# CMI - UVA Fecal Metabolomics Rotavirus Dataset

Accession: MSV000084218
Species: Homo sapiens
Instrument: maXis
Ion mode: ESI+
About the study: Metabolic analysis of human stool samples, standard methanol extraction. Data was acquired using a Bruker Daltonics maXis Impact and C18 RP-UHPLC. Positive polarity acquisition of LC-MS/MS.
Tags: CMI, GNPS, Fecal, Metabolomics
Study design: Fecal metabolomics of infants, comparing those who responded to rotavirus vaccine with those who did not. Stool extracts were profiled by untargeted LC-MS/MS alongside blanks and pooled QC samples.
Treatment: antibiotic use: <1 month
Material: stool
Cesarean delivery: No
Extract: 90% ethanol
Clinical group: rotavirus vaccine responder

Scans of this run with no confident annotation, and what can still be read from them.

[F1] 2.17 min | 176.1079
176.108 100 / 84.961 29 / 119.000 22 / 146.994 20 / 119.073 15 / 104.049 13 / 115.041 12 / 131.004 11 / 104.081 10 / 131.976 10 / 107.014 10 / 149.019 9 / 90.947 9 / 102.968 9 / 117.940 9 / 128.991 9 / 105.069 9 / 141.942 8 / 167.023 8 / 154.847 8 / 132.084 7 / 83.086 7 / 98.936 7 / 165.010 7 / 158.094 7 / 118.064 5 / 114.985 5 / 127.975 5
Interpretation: Tentative composition C11H14NO+.

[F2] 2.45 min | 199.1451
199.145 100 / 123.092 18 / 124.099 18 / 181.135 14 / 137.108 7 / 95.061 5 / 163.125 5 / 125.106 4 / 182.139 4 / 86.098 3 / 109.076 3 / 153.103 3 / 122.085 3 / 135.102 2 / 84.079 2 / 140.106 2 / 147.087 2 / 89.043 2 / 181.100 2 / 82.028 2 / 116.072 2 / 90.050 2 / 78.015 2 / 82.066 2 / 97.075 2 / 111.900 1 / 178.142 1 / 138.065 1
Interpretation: Likely formula C10H18N2O2 ([M+H]+, ion C10H19N2O2+).
Peak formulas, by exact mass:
- m/z 82.028 C4H4NO+
- m/z 82.066 C5H8N+
- m/z 95.061 C5H7N2+
- m/z 97.075 C5H9N2+
- m/z 109.076 C6H9N2+ (loss of C4H10O2)
- m/z 123.092 C7H11N2+ (loss of C3H8O2)
- m/z 137.108 C8H13N2+ (loss of C2H6O2)
- m/z 153.103 C8H13N2O+ (loss of C2H6O)
- m/z 181.135 C10H17N2O+ (loss of H2O)
- m/z 199.145 precursor

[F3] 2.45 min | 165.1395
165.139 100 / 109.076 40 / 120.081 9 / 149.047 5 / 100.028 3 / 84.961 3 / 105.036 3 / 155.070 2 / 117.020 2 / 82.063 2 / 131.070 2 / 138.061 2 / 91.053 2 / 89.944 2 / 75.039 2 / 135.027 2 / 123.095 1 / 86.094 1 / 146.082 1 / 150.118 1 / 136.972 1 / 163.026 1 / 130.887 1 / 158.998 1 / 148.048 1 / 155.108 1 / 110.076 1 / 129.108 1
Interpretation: Likely formula C10H16N2 ([M+H]+, ion C10H17N2+).
Peak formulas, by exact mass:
- m/z 109.076 C6H9N2+ (loss of C4H8)
- m/z 120.081 C8H10N+ (loss of C2H7N)
- m/z 165.139 precursor

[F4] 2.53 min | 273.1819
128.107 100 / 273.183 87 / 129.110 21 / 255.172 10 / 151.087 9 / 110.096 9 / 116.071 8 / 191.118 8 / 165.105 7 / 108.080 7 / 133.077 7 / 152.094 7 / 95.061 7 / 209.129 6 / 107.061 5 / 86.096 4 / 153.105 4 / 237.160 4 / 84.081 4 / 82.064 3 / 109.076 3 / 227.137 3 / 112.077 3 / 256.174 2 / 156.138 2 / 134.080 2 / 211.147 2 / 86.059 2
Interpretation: Tentative composition C13H25N2O4+. A better scan would help confirm this.
Peak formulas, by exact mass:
- m/z 86.096 C5H12N+
- m/z 95.061 C5H7N2+
- m/z 107.061 C6H7N2+
- m/z 110.096 C7H12N+
- m/z 116.071 C5H10NO2+
- m/z 128.107 C7H14NO+
- m/z 133.077 C8H9N2+
- m/z 191.118 C11H15N2O+ (loss of C2H10O3)
- m/z 209.129 C11H17N2O2+ (loss of C2H8O2)
- m/z 273.183 precursor

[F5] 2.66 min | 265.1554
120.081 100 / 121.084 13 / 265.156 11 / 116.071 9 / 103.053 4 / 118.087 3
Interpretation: [M+H]+ of C14H20N2O3; probably Phenylalanylvaline, CC(C)C(NC(=O)C(N)Cc1ccccc1)C(=O)O or a near isomer. Class: Carboxylic acids and derivatives.
Chance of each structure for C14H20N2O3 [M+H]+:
- Phenylalanylvaline, CC(C)C(NC(=O)C(N)Cc1ccccc1)C(=O)O (80%)
- none of these (20%)
Peak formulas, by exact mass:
- m/z 116.071 C5H10NO2+
- m/z 120.081 C8H10N+
- m/z 265.156 precursor

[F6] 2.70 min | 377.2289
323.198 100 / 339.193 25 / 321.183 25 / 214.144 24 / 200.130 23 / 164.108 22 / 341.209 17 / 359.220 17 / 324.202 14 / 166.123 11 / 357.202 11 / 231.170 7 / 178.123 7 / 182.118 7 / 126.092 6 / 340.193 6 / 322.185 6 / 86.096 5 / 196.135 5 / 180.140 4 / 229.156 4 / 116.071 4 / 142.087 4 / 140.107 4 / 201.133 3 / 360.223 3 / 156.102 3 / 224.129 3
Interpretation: Likely formula C17H32N2O7 ([M+H]+, ion C17H33N2O7+).
Peak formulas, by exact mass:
- m/z 86.096 C5H12N+
- m/z 116.071 C5H10NO2+
- m/z 126.092 C7H12NO+
- m/z 164.108 C10H14NO+
- m/z 166.123 C10H16NO+
- m/z 178.123 C11H16NO+
- m/z 182.118 C10H16NO2+
- m/z 214.144 C11H20NO3+
- m/z 229.156 C11H21N2O3+
- m/z 231.170 C11H23N2O3+
- m/z 323.198 C17H27N2O4+ (loss of 3 H2O)
- m/z 341.209 C17H29N2O5+ (loss of 2 H2O)
- m/z 359.220 C17H31N2O6+ (loss of H2O)

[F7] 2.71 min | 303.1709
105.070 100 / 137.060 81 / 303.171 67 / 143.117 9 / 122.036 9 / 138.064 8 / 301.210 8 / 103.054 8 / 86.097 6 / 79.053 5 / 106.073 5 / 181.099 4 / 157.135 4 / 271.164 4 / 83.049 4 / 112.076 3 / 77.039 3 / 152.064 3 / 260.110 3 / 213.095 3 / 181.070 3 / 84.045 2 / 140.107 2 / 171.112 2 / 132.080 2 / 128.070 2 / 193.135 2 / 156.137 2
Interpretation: Likely formula C17H22N2O3 ([M+H]+, ion C17H23N2O3+).
Peak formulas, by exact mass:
- m/z 86.097 C5H12N+
- m/z 103.054 C8H7+
- m/z 105.070 C8H9+
- m/z 137.060 C8H9O2+
- m/z 303.171 precursor

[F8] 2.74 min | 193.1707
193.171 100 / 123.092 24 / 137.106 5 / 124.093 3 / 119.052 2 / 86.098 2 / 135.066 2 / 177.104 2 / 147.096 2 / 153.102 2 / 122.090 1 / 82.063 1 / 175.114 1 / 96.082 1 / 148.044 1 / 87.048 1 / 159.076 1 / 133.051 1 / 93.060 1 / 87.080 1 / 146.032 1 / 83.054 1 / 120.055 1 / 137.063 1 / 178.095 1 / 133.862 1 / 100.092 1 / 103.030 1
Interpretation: Tentative composition C12H21N2+.
Peak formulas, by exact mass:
- m/z 96.082 C6H10N+ (loss of C6H11N)
- m/z 123.092 C7H11N2+ (loss of C5H10)
- m/z 193.171 precursor

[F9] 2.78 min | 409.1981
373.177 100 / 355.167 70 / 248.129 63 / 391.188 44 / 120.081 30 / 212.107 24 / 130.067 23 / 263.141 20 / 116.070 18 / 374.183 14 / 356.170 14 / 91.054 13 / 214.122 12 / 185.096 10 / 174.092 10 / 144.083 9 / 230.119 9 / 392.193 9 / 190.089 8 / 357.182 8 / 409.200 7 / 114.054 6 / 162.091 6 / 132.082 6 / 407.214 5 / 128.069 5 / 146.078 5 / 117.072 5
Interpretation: Likely formula C20H28N2O7 ([M+H]+, ion C20H29N2O7+). Class: Carboxylic acids and derivatives.
Peak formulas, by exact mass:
- m/z 91.054 C7H7+
- m/z 114.054 C5H8NO2+
- m/z 116.070 C5H10NO2+
- m/z 120.081 C8H10N+
- m/z 132.082 C9H10N+
- m/z 162.091 C10H12NO+
- m/z 174.092 C11H12NO+
- m/z 185.096 C13H13O+
- m/z 212.107 C14H14NO+
- m/z 214.122 C14H16NO+
- m/z 230.119 C14H16NO2+
- m/z 248.129 C14H18NO3+
- m/z 263.141 C14H19N2O3+
- m/z 355.167 C20H23N2O4+ (loss of 3 H2O)
- m/z 373.177 C20H25N2O5+ (loss of 2 H2O)
- m/z 391.188 C20H27N2O6+ (loss of H2O)
- m/z 409.200 precursor

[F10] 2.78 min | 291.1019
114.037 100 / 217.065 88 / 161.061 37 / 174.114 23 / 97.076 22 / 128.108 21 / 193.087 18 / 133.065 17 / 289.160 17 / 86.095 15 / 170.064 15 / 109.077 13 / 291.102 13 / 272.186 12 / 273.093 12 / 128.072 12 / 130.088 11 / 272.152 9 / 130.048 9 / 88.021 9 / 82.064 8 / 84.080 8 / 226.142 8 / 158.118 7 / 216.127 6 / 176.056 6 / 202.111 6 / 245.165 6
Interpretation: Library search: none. Formula candidates: C11H19N2O5S+ 0.73. Top candidate: [M+H]+ of C11H18N2O5S. Under C11H19N2O5S+: assigned ions: 217.065 C8H13N2O3S+, 193.087 C11H13O3+, 176.056 C6H10NO5+, 174.114 C8H16NO3+, 170.064 C8H12NOS+, 161.061 C10H9O2+, 158.118 C8H16NO2+, 133.065 C9H9O+, 128.108 C7H14NO+, 128.072 C6H10NO2+, 114.037 C5H8NS+, 109.077 C6H9N2+, 97.076 C5H9N2+, 88.021 C3H6NS+, 84.080 C5H10N+, 82.064 C5H8N+.

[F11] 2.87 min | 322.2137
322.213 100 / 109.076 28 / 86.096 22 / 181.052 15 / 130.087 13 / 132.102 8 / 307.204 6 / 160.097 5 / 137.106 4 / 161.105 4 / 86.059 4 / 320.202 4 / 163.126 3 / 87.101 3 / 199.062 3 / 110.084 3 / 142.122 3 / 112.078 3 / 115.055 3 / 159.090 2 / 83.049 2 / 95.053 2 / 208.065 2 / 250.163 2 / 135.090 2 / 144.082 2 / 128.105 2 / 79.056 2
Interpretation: Likely formula C17H27N3O3 ([M+H]+, ion C17H28N3O3+). Class: Carboxylic acids and derivatives.
Peak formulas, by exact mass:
- m/z 83.049 C5H7O+
- m/z 86.059 C4H8NO+
- m/z 86.096 C5H12N+
- m/z 109.076 C6H9N2+
- m/z 115.055 C9H7+
- m/z 130.087 C6H12NO2+
- m/z 132.102 C6H14NO2+
- m/z 144.082 C10H10N+
- m/z 160.097 C7H14NO3+
- m/z 322.213 precursor

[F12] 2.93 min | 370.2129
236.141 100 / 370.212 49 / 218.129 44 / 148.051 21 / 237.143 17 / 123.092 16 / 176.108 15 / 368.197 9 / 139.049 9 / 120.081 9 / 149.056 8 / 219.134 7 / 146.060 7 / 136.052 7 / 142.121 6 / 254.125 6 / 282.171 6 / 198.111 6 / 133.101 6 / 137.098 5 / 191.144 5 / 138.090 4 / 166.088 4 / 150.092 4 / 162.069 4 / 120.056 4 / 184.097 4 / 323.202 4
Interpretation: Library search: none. No formula scored well. Low-mass fragments fit 133.101 C10H13+, 123.092 C7H11N2+, 120.081 C8H10N+.

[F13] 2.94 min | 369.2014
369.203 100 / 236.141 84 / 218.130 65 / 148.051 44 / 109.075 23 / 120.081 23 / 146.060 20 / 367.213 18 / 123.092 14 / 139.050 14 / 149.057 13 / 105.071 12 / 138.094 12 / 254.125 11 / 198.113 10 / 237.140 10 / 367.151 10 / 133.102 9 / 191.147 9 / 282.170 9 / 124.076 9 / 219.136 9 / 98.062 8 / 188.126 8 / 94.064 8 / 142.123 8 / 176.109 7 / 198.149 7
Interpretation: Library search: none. No formula scored well. Low-mass fragments fit 133.102 C10H13+, 124.076 C7H10NO+, 123.092 C7H11N2+, 120.081 C8H10N+, 105.071 C8H9+. Commonly read as 120.081 (phenylalanine immonium), though other structures fit.

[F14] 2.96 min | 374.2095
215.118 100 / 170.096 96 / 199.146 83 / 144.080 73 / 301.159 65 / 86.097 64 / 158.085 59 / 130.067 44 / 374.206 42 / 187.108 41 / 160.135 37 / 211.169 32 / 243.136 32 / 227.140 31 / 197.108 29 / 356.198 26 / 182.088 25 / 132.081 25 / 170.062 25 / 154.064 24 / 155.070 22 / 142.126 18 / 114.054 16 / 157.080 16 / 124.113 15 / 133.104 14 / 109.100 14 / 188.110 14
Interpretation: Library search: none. No formula scored well. Precursor loses H2O to 356.198. Low-mass fragments fit 170.096 C12H12N+, 144.080 C10H10N+, 132.081 C9H10N+, 86.097 C5H12N+.

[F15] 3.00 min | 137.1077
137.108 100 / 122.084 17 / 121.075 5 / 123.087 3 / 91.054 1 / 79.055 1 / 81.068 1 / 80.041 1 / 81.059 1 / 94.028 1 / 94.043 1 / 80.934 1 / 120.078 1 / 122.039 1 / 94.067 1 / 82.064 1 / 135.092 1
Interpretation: Tentative composition C8H13N2+. May be an in-source fragment.
Peak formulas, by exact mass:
- m/z 79.055 C6H7+ (loss of C2H6N2)
- m/z 91.054 C7H7+ (loss of CH6N2)
- m/z 121.075 C7H9N2+ (loss of CH4)
- m/z 122.084 C7H10N2+•
- m/z 137.108 precursor

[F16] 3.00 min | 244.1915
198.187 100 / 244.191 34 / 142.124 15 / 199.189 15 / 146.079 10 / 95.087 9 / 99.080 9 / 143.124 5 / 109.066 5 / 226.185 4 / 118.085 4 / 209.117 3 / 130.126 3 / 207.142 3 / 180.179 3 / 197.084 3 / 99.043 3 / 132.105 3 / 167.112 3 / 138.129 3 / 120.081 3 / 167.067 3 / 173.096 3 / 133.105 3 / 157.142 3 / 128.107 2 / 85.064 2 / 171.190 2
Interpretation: Ion formula C13H26NO3+; adduct and structure open. A better scan would help confirm this.

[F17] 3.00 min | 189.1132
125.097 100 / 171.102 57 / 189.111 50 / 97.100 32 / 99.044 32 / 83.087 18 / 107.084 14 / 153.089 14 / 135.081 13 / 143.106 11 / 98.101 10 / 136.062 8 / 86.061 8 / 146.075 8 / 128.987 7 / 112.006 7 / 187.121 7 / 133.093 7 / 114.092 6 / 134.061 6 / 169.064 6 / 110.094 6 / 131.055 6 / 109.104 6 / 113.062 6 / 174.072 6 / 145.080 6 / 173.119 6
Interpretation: Likely formula C9H16O4 ([M+H]+, ion C9H17O4+).
Chance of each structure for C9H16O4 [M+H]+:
- Azelaic acid, O=C(O)CCCCCCCC(=O)O (10%)
- none of these (90%)
Peak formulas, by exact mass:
- m/z 83.087 C6H11+
- m/z 99.044 C5H7O2+ (loss of C4H10O2)
- m/z 125.097 C8H13O+ (loss of CH2O2 + H2O)
- m/z 135.081 C9H11O+ (loss of 3 H2O)
- m/z 143.106 C8H15O2+ (loss of CH2O2)
- m/z 171.102 C9H15O3+ (loss of H2O)
- m/z 189.111 precursor

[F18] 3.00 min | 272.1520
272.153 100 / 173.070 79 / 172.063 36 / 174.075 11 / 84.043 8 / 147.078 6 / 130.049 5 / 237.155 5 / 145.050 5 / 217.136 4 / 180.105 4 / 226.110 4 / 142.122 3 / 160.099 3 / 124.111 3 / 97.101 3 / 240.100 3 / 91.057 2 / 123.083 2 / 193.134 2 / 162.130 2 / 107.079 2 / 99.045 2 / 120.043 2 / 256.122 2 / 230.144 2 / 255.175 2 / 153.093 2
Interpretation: Likely formula C14H17N5O ([M+H]+, ion C14H18N5O+).
Peak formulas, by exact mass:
- m/z 172.063 C8H6N5+
- m/z 173.070 C10H9N2O+ (loss of C4H9N3)
- m/z 272.153 precursor

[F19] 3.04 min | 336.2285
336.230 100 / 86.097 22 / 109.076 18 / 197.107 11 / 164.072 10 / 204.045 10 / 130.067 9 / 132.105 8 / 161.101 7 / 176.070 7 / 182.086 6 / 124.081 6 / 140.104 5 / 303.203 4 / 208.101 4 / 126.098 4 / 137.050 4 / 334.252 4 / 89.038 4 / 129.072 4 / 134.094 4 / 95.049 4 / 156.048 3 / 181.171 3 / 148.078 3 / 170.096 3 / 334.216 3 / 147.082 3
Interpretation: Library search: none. No formula scored well. Low-mass fragments fit 170.096 C12H12N+, 109.076 C6H9N2+, 95.049 C6H7O+, 89.038 C7H5+, 86.097 C5H12N+. Commonly read as 86.097 (leucine or isoleucine immonium), though other structures fit.
